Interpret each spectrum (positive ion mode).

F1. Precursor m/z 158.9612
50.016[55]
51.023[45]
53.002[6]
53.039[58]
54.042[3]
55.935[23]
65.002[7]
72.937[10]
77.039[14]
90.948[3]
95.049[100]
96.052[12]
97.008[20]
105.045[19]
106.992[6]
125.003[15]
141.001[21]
Likely iron adduct ion: FeC3H5NO3+. A better scan would help confirm this. (p = 0.95). It comes off at 4.6 min.

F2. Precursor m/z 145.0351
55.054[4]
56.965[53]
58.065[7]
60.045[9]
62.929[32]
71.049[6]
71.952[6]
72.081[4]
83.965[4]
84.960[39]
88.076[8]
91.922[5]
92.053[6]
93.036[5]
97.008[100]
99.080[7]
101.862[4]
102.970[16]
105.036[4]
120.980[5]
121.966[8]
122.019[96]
By mass alone: 71.049 C4H7O+. It comes off at 4.6 min.

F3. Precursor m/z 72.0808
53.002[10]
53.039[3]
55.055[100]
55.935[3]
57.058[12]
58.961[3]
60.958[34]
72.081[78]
Ion C4H10N+, likely [M+H]+ of C4H9N; structure open. (p = 0.99). It comes off at 4.6 min.
Possible structures for C4H9N [M+H]+ (probability): Pyrrolidine, C1CCNC1: 0.12 | 2,3-dimethylaziridine, CC1NC1C: 0.04 | 2,2-dimethylaziridine, CC1(C)CN1: 0.04 | butan-2-imine, CCC(C)=N: 0.03 | other: 0.77
Fragment ions: 55.055 = C4H7+ (loss of NH3) | 72.081 = C4H10N+ (precursor)

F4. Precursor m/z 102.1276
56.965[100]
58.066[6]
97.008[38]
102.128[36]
Best ion formula, uncertain: C6H16N+. A better scan would help confirm this. Some main peaks are unassigned, so the spectrum may be mixed. It comes off at 4.6 min.

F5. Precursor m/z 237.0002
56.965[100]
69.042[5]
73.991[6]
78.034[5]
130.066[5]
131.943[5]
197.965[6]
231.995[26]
Likely calcium adduct ion: CaC8H9N2O2S+. (p = 0.56). It comes off at 4.6 min.

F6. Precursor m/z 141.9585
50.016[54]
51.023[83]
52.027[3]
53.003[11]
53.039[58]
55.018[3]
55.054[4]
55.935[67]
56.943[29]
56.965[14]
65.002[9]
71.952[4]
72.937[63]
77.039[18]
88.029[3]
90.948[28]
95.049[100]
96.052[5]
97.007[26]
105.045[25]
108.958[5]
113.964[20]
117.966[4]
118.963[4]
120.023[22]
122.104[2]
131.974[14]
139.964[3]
Likely iron adduct ion: FeC3H4NO2+. (p = 0.97). It comes off at 4.6 min.

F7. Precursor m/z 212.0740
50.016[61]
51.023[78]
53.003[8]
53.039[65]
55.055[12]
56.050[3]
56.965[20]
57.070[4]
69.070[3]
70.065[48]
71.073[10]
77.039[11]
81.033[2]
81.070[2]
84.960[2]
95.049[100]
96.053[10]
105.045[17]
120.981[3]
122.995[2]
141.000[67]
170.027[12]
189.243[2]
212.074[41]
Best ion formula, uncertain: C10H14NO2S+. (p = 0.54). It comes off at 4.6 min.
Possible structures for C10H13NO2S [M+H]+ (probability): 1-(benzenesulfonyl)pyrrolidine, O=S(=O)(c1ccccc1)N1CCCC1: 0.44 | other: 0.56
Fragment ions: 50.016 = C4H2+• | 51.023 = C4H3+ | 53.003 = C3HO+ | 53.039 = C4H5+ | 55.055 = C4H7+ | 70.065 = C4H8N+ | 77.039 = C6H5+ | 95.049 = C6H7O+ | 141.000 = C6H5O2S+ (loss of C4H9N) | 170.027 = C7H8NO2S+ (loss of C3H6) | 212.074 = C10H14NO2S+ (precursor)

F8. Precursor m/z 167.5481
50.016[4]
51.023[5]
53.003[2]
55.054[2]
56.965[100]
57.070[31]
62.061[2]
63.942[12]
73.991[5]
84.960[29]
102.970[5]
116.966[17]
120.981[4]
Likely inorganic or metal-containing ion. (p = 0.80). It comes off at 4.6 min.

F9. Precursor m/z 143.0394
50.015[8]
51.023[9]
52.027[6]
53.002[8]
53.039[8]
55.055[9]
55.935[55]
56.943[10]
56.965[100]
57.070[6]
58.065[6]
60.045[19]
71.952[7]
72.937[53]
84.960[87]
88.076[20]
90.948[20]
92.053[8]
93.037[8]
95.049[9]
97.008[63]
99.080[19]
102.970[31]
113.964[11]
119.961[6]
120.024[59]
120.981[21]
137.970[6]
By mass alone: 95.049 C6H7O+, 55.055 C4H7+. It comes off at 4.6 min.

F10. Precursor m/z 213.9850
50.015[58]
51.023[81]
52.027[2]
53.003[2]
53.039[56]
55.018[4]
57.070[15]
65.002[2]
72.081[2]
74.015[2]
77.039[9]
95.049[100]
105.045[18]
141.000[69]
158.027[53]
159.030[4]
Unassigned. It comes off at 4.7 min.

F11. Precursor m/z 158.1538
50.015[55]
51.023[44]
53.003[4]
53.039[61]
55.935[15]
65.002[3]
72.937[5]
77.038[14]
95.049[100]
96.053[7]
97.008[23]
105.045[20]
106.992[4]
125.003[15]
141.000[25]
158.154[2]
Best ion formula, uncertain: C9H20NO+. The call may need more than this one scan. Some main peaks are unassigned, so the spectrum may be mixed. It comes off at 4.7 min.

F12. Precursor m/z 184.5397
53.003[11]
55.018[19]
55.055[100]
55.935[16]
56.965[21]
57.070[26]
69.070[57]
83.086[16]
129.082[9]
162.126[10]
Not annotated. It comes off at 4.7 min.

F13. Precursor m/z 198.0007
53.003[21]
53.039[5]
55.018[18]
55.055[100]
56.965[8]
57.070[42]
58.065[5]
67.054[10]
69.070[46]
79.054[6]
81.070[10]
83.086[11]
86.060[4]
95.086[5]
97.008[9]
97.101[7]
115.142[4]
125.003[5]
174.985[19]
No annotation. It comes off at 4.7 min.

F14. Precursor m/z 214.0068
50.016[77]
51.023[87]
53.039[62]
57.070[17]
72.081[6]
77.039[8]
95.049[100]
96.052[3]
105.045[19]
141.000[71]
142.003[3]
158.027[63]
Unknown. It comes off at 4.7 min.

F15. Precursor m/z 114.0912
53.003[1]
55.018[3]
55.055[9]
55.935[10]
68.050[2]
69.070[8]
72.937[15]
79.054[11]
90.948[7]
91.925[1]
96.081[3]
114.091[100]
Ion formula C6H12NO+; adduct and structure open. (p = 1.00). It comes off at 4.7 min.
Fragment ions: 53.003 = C3HO+ (loss of C3H11N) | 55.018 = C3H3O+ (loss of C3H9N) | 55.055 = C4H7+ (loss of C2H5NO) | 68.050 = C4H6N+ (loss of C2H6O) | 69.070 = C5H9+ (loss of CH3NO) | 79.054 = C6H7+ (loss of H2O + NH3) | 96.081 = C6H10N+ (loss of H2O) | 114.091 = C6H12NO+ (precursor)

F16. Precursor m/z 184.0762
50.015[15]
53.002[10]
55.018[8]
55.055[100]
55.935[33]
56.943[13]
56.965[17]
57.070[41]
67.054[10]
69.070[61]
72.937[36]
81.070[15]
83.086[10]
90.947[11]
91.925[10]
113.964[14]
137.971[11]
Ranked ion formulas (unconfirmed): C12H10NO+ (53% of fragment height). If C12H10NO+: main product ions: 55.018 C3H3O+, 53.002 C3HO+. It comes off at 4.7 min.

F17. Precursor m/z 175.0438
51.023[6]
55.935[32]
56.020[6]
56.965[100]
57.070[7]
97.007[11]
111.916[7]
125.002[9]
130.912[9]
By mass alone: 57.070 C4H9+, 51.023 C4H3+. It comes off at 4.7 min.

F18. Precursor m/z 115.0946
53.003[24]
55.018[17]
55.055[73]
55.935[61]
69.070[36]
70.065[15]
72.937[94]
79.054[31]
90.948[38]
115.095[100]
Ion formula C6H12NO+; adduct and structure open. The selected precursor is its M+1 isotope peak. (p = 0.98). It comes off at 4.7 min.

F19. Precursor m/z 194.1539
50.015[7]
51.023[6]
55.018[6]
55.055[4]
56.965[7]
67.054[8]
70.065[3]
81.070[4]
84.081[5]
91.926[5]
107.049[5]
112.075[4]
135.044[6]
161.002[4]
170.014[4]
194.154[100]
Best ion formula, uncertain: C12H20NO+. (p = 0.88). It comes off at 4.7 min.
Possible structures for C12H19NO [M+H]+ (probability): 3-(cyclohexylamino)cyclohex-2-en-1-one, O=C1C=C(NC2CCCCC2)CCC1: 0.08 | C=CCC1CCCC(=O)N2CCCC12: 0.03 | other: 0.89
Fragment ions: 50.015 = C4H2+• | 51.023 = C4H3+ | 55.018 = C3H3O+ | 55.055 = C4H7+ | 67.054 = C5H7+ | 70.065 = C4H8N+ | 81.070 = C6H9+ | 84.081 = C5H10N+ | 107.049 = C7H7O+ (loss of C5H13N) | 112.075 = C6H10NO+ (loss of C6H10) | 194.154 = C12H20NO+ (precursor)

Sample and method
Organism or sample type: Homo sapiens
MS platform: Q Exactive
Material: plasma
Clinical group: first episode psychosis
Dataset: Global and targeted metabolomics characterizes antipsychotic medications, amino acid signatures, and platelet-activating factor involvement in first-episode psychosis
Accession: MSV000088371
